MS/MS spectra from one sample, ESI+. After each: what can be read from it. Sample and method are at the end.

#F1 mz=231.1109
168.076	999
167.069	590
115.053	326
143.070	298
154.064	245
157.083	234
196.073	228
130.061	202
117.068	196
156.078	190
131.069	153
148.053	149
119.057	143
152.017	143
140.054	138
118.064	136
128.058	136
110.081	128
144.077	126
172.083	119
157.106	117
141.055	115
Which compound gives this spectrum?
Tentative composition C13H15N2O2+. Some main peaks are unassigned, so the spectrum may be mixed. RT = 184 s

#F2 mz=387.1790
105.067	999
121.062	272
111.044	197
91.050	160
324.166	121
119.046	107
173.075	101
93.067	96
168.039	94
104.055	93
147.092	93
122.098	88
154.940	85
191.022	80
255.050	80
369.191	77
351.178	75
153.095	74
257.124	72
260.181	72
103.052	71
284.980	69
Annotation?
Tentative composition C22H27O6+. This scan alone may not settle the call. Some main peaks are unassigned, so the spectrum may be mixed. RT = 339 s

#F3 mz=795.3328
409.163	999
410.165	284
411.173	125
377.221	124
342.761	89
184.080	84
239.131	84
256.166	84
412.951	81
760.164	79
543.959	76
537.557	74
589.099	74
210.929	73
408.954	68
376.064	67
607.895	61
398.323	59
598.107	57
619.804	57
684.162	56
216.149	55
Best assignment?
Tentative composition C44H52NaO12+. Another ion of the same compound would help confirm this. RT = 340 s

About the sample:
Study organism: Homo sapiens
Mass spectrometer: maXis
Preparation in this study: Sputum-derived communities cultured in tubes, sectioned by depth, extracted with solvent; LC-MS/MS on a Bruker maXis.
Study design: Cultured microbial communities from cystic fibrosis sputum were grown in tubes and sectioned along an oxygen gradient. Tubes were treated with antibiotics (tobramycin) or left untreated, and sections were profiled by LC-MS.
Material: sputum culture section
Study: 3D WinCF Tubes
